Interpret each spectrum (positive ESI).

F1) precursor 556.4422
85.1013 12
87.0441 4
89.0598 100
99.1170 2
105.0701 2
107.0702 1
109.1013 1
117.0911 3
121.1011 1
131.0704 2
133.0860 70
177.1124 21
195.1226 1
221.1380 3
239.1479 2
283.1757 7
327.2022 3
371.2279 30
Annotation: Likely Octaethylene glycol monododecyl ether, CCCCCCCCCCCCOCCOCCOCCOCCOCCOCCOCCOCCO or a close isomer (C28H58O9, [M+NH4]+). Class: Organooxygen compounds. RT 655 s.
Ranked candidates for C28H58O9 [M+NH4]+: Octaethylene glycol monododecyl ether, CCCCCCCCCCCCOCCOCCOCCOCCOCCOCCOCCOCCO 0.74; something else 0.26

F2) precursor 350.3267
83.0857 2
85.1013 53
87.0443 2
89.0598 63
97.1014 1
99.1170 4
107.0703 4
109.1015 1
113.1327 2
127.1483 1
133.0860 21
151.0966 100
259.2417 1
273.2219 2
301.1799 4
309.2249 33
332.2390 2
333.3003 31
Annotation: [M+NH4]+ of C19H40O4; a weak lead is 2-[2-(2-tridecoxyethoxy)ethoxy]ethanol, CCCCCCCCCCCCCOCCOCCOCCO or something close to it. Class: Organooxygen compounds. RT 655 s.
Ranked candidates for C19H40O4 [M+NH4]+: 2-[2-(2-tridecoxyethoxy)ethoxy]ethanol, CCCCCCCCCCCCCOCCOCCOCCO 0.56; something else 0.44

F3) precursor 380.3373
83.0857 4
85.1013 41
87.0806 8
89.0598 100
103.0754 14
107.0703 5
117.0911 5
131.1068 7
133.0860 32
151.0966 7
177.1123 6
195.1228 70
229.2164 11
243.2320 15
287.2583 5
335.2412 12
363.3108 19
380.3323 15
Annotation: Likely 3,6,9,12-Tetraoxatetracosan-1-ol, CCCCCCCCCCCCOCCOCCOCCOCCO or a close isomer (C20H42O5, [M+NH4]+). Class: Organooxygen compounds. RT 656 s.
Ranked candidates for C20H42O5 [M+NH4]+: 3,6,9,12-Tetraoxatetracosan-1-ol, CCCCCCCCCCCCOCCOCCOCCOCCO 0.32; CCCCCCCCCCOCCOCCOCC(C)OCC(C)O (in silico) 0.07; something else 0.61

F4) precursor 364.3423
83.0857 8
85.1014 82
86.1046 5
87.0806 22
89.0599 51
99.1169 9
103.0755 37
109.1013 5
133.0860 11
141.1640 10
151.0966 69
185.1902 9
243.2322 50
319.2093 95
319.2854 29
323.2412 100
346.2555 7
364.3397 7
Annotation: Ion formula probably C20H46NO4+. RT 656 s.
Ranked candidates for C20H42O4 [M+NH4]+: 2-[2-(2-tetradecoxyethoxy)ethoxy]ethanol, CCCCCCCCCCCCCCOCCOCCOCCO 0.12; something else 0.88

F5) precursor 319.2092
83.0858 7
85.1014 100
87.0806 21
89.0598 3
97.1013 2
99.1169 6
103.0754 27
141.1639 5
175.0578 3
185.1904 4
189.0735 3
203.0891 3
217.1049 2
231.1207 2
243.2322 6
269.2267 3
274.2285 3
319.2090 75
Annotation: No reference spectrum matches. Ranked ion formulas (unconfirmed): C20H31OS+ (score 0.11, explains 76%). By mass alone: 103.0754 C5H11O2+, 99.1169 C7H15+, 87.0806 C5H11O+, 85.1014 C6H13+, 83.0858 C6H11+. RT 657 s.

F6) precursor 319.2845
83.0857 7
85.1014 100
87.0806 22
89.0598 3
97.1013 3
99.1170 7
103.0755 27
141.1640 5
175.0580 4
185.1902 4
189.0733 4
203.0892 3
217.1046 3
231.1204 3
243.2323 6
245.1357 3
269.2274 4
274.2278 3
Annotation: [M+H]+ of C18H38O4; a weak lead is Triethylene Glycol Monododecyl Ether, CCCCCCCCCCCCOCCOCCOCCO or something close to it. Class: Organooxygen compounds. RT 658 s.

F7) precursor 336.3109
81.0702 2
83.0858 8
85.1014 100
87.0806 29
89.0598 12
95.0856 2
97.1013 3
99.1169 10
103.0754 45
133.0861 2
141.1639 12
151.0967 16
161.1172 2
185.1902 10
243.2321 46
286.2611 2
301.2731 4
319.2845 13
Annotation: [M+NH4]+ of C18H38O4; a weak lead is Triethylene Glycol Monododecyl Ether, CCCCCCCCCCCCOCCOCCOCCO or something close to it. Class: Organooxygen compounds. RT 658 s.

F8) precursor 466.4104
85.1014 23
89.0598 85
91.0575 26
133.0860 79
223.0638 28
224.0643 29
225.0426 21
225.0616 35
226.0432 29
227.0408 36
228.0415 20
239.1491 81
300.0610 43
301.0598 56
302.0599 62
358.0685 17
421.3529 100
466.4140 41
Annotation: [M+NH4]+ of C25H52O6; a weak lead is CCCCCCCCCCCCCCCOCCOCCOCCOCCOCCO or something close to it. RT 658 s.

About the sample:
Source given for the study: environmental samples
MS platform: Q Exactive
Study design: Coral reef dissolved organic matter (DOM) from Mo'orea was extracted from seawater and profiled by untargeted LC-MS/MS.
Method: Q Exactive LC-MS/MS, PPL extract
Setting: coral reef, Mo'orea
Material: seawater DOM (PPL extract)
Data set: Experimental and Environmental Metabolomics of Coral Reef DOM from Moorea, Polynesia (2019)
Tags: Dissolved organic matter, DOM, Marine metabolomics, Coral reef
